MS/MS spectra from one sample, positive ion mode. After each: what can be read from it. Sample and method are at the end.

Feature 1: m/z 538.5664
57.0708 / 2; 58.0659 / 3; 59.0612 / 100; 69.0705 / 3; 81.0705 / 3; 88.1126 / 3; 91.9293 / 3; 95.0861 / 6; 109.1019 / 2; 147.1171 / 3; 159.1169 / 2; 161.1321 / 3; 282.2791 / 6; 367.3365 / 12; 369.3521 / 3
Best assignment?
Fragments with one fitting formula: 95.0861 C7H11+, 59.0612 C2H7N2+. No confident formula. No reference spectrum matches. RT 10.9 min.

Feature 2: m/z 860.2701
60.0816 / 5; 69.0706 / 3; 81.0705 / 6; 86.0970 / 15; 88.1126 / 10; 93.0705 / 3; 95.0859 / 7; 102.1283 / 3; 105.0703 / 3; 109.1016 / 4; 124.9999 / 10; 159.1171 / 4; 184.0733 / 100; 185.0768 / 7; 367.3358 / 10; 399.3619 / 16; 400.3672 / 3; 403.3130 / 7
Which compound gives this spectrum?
Fragments with one fitting formula: 95.0859 C7H11+, 88.1126 C5H14N+, 86.0970 C5H12N+, 81.0705 C6H9+. No confident formula. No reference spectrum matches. RT 11.2 min.

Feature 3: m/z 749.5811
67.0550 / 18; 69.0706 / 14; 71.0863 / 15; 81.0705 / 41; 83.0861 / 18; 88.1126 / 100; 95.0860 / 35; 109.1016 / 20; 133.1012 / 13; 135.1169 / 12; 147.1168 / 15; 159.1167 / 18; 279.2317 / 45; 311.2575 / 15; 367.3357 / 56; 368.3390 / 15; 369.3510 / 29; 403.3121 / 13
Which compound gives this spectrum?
Fragments with one fitting formula: 159.1167 C12H15+, 147.1168 C11H15+, 135.1169 C10H15+, 133.1012 C10H13+, 109.1016 C8H13+, 95.0860 C7H11+, 88.1126 C5H14N+, 83.0861 C6H11+, 81.0705 C6H9+, 71.0863 C5H11+, 69.0706 C5H9+, 67.0550 C5H7+. Candidate ion formulas, none certain: C40H82N2O8P+ 0.15. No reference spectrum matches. RT 11.3 min.

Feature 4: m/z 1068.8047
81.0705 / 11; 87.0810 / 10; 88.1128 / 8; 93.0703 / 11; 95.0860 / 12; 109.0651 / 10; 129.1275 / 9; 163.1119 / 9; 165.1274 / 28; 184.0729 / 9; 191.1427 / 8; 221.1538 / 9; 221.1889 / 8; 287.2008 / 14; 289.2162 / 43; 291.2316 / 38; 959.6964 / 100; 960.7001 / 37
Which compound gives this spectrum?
Fragments with one fitting formula: 95.0860 C7H11+, 93.0703 C7H9+, 88.1128 C5H14N+, 87.0810 C5H11O+, 81.0705 C6H9+. No confident formula. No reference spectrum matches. RT 11.4 min.

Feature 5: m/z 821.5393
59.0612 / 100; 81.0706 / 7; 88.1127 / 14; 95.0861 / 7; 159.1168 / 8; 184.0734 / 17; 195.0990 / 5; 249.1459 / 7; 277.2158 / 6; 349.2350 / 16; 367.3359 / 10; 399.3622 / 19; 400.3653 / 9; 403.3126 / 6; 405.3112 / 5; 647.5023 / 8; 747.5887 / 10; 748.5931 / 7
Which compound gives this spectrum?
Fragments with one fitting formula: 159.1168 C12H15+, 95.0861 C7H11+, 88.1127 C5H14N+, 81.0706 C6H9+, 59.0612 C2H7N2+. No confident formula. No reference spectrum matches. RT 11.5 min.

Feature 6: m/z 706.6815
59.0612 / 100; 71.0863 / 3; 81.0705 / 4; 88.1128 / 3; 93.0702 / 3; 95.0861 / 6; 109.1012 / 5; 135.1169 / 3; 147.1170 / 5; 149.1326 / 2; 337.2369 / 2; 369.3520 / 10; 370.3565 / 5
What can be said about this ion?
Fragments with one fitting formula: 95.0861 C7H11+, 59.0612 C2H7N2+. No confident formula. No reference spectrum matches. RT 11.6 min.

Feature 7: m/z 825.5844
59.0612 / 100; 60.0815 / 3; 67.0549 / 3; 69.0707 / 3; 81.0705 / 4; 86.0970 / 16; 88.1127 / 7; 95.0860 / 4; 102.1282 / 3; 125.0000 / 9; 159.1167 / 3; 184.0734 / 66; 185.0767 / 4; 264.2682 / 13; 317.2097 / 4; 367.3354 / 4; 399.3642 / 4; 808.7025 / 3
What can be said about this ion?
Fragments with one fitting formula: 88.1127 C5H14N+, 86.0970 C5H12N+, 59.0612 C2H7N2+. No confident formula. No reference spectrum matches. RT 11.6 min.

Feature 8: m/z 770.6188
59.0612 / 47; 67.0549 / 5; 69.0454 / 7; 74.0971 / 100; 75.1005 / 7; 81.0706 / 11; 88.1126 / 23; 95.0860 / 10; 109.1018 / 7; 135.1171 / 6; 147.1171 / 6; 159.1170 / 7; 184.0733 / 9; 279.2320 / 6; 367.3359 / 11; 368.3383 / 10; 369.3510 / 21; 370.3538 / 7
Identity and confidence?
Fragments with one fitting formula: 159.1170 C12H15+, 147.1171 C11H15+, 135.1171 C10H15+, 109.1018 C8H13+, 95.0860 C7H11+, 88.1126 C5H14N+, 81.0706 C6H9+, 74.0971 C4H12N+, 69.0454 C3H5N2+, 59.0612 C2H7N2+. No confident formula. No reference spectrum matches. RT 11.9 min.

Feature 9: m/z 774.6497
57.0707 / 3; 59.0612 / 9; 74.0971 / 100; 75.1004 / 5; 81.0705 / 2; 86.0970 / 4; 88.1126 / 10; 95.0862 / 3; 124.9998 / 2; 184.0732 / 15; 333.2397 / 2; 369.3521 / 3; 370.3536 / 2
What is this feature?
Fragments with one fitting formula: 88.1126 C5H14N+, 74.0971 C4H12N+, 59.0612 C2H7N2+. No confident formula. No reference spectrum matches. RT 12.0 min.

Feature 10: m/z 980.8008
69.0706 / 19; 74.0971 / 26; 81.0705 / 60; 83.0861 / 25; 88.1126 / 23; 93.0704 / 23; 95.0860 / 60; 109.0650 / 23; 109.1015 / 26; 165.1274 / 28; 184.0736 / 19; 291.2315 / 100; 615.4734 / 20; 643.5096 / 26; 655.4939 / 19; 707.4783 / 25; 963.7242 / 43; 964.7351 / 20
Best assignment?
Fragments with one fitting formula: 109.1015 C8H13+, 95.0860 C7H11+, 93.0704 C7H9+, 88.1126 C5H14N+, 83.0861 C6H11+, 81.0705 C6H9+, 74.0971 C4H12N+, 69.0706 C5H9+. No confident formula. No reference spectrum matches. RT 12.1 min.

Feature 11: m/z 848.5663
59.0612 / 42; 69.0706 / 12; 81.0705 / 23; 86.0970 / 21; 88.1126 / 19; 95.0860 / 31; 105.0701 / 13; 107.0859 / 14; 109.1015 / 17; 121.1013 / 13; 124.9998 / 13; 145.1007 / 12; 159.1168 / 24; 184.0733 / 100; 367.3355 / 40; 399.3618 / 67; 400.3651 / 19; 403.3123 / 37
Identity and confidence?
Fragments with one fitting formula: 159.1168 C12H15+, 121.1013 C9H13+, 109.1015 C8H13+, 107.0859 C8H11+, 105.0701 C8H9+, 95.0860 C7H11+, 88.1126 C5H14N+, 86.0970 C5H12N+, 81.0705 C6H9+, 69.0706 C5H9+, 59.0612 C2H7N2+. No confident formula. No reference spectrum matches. RT 12.2 min.

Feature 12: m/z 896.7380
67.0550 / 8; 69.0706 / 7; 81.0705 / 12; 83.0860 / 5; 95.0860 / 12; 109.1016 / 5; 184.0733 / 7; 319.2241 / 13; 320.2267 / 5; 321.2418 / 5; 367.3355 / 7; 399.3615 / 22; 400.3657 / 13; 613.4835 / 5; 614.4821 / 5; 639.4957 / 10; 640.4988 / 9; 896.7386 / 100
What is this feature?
Fragments with one fitting formula: 109.1016 C8H13+, 95.0860 C7H11+, 83.0860 C6H11+, 81.0705 C6H9+, 69.0706 C5H9+, 67.0550 C5H7+. No confident formula. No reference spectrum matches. RT 12.3 min.

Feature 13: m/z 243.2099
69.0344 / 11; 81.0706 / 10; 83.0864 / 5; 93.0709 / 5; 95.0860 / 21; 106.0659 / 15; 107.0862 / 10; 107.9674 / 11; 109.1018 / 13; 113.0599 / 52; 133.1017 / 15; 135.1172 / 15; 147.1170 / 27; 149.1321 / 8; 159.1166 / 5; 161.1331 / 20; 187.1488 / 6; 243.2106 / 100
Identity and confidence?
The ion is C18H27+. Confidence 0.93. RT 12.3 min.
Assigned peaks: 81.0706: C6H9+; 83.0864: C6H11+; 93.0709: C7H9+; 95.0860: C7H11+; 107.0862: C8H11+; 109.1018: C8H13+; 133.1017: C10H13+; 135.1172: C10H15+; 147.1170: C11H15+; 149.1321: C11H17+; 159.1166: C12H15+; 161.1331: C12H17+; 187.1488: C14H19+; 243.2106: C18H27+ precursor
Structure candidates, most likely first: CC12CC=C3C4=C(CCCC4)CCC3C1CCC2 as [M+H]+ 0.26; CC12CCC3C4CCCC=C4CCC3C1CCC2O as [M+H-H2O]+ 0.07; other 0.67

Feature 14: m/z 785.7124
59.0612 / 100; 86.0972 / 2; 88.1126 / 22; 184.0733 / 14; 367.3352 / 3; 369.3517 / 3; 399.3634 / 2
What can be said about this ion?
Fragments with one fitting formula: 88.1126 C5H14N+, 59.0612 C2H7N2+. No confident formula. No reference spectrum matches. RT 12.4 min.

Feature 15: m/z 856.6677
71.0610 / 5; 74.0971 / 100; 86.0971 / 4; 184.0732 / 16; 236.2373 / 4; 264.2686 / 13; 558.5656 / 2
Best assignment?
Fragments with one fitting formula: 74.0971 C4H12N+, 71.0610 C3H7N2+. No confident formula. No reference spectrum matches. RT 12.7 min.

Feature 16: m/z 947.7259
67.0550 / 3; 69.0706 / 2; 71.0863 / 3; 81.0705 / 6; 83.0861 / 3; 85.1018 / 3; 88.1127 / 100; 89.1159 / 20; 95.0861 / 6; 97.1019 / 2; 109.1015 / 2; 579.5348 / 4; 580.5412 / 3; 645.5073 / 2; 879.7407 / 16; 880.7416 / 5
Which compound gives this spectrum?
Fragments with one fitting formula: 95.0861 C7H11+, 88.1127 C5H14N+, 81.0705 C6H9+. No confident formula. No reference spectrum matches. RT 13.1 min.

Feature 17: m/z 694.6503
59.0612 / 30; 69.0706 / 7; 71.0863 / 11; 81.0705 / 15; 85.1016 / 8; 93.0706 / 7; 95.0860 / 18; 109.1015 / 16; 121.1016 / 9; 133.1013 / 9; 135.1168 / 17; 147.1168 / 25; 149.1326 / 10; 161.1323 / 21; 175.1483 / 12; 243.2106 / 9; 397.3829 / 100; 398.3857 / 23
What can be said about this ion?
Likely formula C47H80O2 ([M+NH4]+, ion C47H84NO2+). Confidence 0.96. RT 13.5 min.
Assigned peaks: 69.0706: C5H9+; 71.0863: C5H11+; 81.0705: C6H9+; 85.1016: C6H13+; 93.0706: C7H9+; 95.0860: C7H11+; 109.1015: C8H13+; 121.1016: C9H13+; 133.1013: C10H13+; 135.1168: C10H15+; 147.1168: C11H15+; 149.1326: C11H17+; 161.1323: C12H17+; 175.1483: C13H19+; 243.2106: C18H27+; 397.3829: C29H49+
Structure candidates for C47H80O2 [M+NH4]+, most likely first: CCCCCCCCC=CCC=CCCCCC(=O)OC1CCC2(C)C(=CCC3C2CCC2(C)C(C(C)CCC(CC)C(C)C)CCC32)C1 (in silico) 0.11; CCCCCCCCCC=CC=CCCCCCC(=O)OC1CCC2(C)C(=CCC3C2CCC2(C)C(C(C)CCC(C)C(C)C)CCC32)C1 0.04; other 0.85

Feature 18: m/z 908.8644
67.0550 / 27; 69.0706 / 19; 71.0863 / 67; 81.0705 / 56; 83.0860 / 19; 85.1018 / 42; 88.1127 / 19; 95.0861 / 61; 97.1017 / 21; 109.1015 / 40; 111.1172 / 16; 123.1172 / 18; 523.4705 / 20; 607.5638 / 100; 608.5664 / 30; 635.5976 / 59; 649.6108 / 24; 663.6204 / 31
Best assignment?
The ion is C57H114NO6+. Confidence 1.00. RT 14.0 min.
Assigned peaks: 67.0550: C5H7+; 69.0706: C5H9+; 71.0863: C5H11+; 81.0705: C6H9+; 83.0860: C6H11+; 85.1018: C6H13+; 95.0861: C7H11+; 97.1017: C7H13+; 109.1015: C8H13+; 111.1172: C8H15+; 123.1172: C9H15+; 523.4705: C33H63O4+; 635.5976: C41H79O4+; 649.6108: C42H81O4+

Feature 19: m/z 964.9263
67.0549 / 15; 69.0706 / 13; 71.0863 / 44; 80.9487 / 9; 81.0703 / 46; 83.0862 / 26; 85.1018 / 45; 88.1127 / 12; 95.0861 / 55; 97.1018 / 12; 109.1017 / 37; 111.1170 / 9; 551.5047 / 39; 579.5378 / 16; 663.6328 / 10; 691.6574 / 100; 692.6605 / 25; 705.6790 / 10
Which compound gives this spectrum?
The ion is C61H122NO6+. Class: Glycerolipids. Confidence 0.99. RT 14.4 min.
Assigned peaks: 67.0549: C5H7+; 69.0706: C5H9+; 71.0863: C5H11+; 81.0703: C6H9+; 83.0862: C6H11+; 85.1018: C6H13+; 95.0861: C7H11+; 97.1018: C7H13+; 109.1017: C8H13+; 111.1170: C8H15+; 551.5047: C35H67O4+; 579.5378: C37H71O4+; 663.6328: C43H83O4+; 705.6790: C46H89O4+

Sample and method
Organism: Homo sapiens
Material: plasma
Extract: chloroform/methanol (2:1)
Title: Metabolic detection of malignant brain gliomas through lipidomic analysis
